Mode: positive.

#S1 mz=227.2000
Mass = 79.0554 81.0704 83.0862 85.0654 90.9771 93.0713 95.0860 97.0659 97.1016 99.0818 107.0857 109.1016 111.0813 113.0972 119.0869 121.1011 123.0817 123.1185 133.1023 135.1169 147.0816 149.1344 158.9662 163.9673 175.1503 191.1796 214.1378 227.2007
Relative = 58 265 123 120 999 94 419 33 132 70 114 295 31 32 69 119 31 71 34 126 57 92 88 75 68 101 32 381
assignment = - [C6H9+] [C6H11+] [C5H9O+] - - [C7H11+] - [C7H13+] - [C8H11+] [C8H13+] - - - [C9H13+] - - - - - - - - - [C14H23+] - [C14H27O2+ (precursor)]
Assignment: C14H27O2+; most likely C14H26O2 as [M+H]+. No structure assigned. Confidence 0.98. It comes off at 5.2 min.

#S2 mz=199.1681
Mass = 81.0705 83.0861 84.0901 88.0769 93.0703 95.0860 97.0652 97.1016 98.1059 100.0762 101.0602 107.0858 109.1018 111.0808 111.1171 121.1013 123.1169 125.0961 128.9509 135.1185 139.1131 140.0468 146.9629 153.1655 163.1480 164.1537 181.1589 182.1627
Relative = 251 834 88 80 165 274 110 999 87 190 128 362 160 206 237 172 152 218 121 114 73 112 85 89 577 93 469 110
assignment = [C6H9+] [C6H11+] - - [C7H9+] [C7H11+] [C6H9O+] [C7H13+] - - [C5H9O2+] [C8H11+] [C8H13+] [C7H11O+] [C8H15+] [C9H13+] [C9H15+] [C8H13O+] - - [C9H15O+] - - - [C12H19+] - [C12H21O+] -
Assignment: C12H23O2+; most likely C12H22O2 as [M+H]+. No structure assigned. Confidence 0.81. It comes off at 5.2 min.

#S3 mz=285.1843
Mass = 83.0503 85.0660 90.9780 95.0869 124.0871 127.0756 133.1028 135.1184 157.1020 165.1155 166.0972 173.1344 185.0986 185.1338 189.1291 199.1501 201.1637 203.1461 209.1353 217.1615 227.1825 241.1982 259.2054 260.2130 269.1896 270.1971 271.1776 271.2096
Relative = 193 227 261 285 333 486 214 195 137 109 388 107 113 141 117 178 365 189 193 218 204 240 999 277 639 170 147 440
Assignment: Small ions: 157.1020 C12H13+, 127.0756 C7H11O2+, 124.0871 C6H10N3+. It comes off at 5.2 min.

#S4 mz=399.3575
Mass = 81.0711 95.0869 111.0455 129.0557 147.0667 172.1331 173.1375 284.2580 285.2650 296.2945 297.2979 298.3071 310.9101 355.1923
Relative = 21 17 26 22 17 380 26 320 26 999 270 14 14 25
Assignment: Composition C23H47N2O3+; not identified further. It comes off at 5.2 min.

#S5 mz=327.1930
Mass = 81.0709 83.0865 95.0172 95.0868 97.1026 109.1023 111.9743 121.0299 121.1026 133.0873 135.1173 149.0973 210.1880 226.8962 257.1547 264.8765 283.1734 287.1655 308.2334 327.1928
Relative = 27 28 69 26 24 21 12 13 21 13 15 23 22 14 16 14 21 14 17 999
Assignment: Composition C19H28NaO3+; not identified further. Another ion of the same compound would help confirm this. It comes off at 5.2 min.

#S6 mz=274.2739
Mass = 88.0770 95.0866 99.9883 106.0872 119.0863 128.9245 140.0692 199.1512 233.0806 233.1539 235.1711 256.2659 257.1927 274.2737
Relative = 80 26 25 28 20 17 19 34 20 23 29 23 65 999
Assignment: Composition C16H36NO2+; not identified further. It comes off at 5.2 min.

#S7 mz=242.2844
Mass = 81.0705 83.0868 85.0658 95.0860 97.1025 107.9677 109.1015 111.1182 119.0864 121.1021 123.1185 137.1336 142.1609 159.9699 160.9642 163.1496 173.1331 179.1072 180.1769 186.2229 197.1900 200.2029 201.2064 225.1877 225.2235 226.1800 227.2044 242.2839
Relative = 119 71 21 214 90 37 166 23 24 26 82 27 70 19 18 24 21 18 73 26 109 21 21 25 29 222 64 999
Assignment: Best ion formula, uncertain: C16H36N+. It comes off at 5.2 min.

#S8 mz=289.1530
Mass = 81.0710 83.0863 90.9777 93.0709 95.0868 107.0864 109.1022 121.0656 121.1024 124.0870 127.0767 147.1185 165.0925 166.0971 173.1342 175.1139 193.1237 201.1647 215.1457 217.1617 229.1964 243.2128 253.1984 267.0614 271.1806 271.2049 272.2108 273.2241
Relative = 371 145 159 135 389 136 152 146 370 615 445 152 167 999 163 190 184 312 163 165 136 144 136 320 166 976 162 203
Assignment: Small ions: 124.0870 C6H10N3+, 121.0656 C8H9O+, 83.0863 C6H11+. It comes off at 5.2 min.

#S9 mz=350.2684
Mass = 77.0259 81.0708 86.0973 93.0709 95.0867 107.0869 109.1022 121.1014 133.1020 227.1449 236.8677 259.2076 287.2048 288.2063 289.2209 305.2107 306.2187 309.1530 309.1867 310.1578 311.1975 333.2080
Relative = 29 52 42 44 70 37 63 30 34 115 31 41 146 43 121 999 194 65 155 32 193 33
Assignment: Best ion formula, uncertain: C21H36NO3+. It comes off at 5.2 min.

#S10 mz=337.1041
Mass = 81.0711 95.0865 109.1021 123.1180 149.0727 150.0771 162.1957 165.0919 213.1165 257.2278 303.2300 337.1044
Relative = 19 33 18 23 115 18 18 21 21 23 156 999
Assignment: Best ion formula, uncertain: C18H18NaO5+. This scan alone may not settle the call. It comes off at 5.2 min.

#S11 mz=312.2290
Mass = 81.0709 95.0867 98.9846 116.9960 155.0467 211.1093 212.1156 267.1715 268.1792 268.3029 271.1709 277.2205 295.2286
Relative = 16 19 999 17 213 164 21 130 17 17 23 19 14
assignment = - - [H4O4P+] - [C4H12O4P+] [C8H20O4P+] - - - - - - -
Assignment: C14H35NO4P+; most likely C14H31O4P as [M+NH4]+. No structure assigned. Likely class: Organic phosphoric acids and derivatives. Confidence 0.72. It comes off at 5.2 min.
Chance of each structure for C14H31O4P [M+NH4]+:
- dibutyl hexyl phosphate, CCCCCCOP(=O)(OCCCC)OCCCC: 11%
- butyl ethyl octyl phosphate, CCCCCCCCOP(=O)(OCC)OCCCC: 4%
- none of these: 85%

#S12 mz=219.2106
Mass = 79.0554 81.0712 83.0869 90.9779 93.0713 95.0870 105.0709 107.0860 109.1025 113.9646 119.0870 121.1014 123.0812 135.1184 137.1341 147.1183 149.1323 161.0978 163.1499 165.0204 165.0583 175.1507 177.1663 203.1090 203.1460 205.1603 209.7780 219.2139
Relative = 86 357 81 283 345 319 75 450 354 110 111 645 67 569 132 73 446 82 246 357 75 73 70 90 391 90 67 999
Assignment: Best ion formula, uncertain: C16H27+. This scan alone may not settle the call. It comes off at 5.2 min.

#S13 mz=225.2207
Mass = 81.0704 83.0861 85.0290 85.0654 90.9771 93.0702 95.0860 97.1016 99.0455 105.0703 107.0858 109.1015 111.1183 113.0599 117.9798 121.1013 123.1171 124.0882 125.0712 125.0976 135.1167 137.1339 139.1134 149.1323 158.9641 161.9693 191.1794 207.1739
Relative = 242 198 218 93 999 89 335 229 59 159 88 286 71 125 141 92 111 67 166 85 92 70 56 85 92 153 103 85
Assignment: C15H29O+; most likely C15H28O as [M+H]+. No structure assigned. It comes off at 5.2 min.

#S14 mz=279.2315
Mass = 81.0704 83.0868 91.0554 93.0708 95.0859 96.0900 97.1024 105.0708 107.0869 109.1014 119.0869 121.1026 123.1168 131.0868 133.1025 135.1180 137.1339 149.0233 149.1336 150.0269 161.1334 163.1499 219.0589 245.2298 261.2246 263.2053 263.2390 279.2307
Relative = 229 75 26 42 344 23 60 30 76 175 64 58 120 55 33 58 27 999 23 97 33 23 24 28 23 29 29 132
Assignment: Composition C18H31O2+; not identified further. This scan alone may not settle the call. It comes off at 5.3 min.

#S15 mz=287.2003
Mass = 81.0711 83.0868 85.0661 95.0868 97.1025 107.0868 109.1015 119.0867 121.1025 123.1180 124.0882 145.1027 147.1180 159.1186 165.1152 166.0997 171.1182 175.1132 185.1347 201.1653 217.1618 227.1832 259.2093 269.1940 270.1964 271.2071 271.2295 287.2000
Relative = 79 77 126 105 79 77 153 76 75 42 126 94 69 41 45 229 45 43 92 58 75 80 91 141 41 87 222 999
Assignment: Best ion formula, uncertain: C19H27O2+. This scan alone may not settle the call. It comes off at 5.3 min.

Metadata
Listed for the study as a whole: Homo sapiens, environmental samples
MS platform: Orbitrap (Q-Exactive)
Preparation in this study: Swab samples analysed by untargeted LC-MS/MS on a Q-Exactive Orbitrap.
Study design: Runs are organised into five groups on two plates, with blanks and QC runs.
Sample: material: swab
Accession: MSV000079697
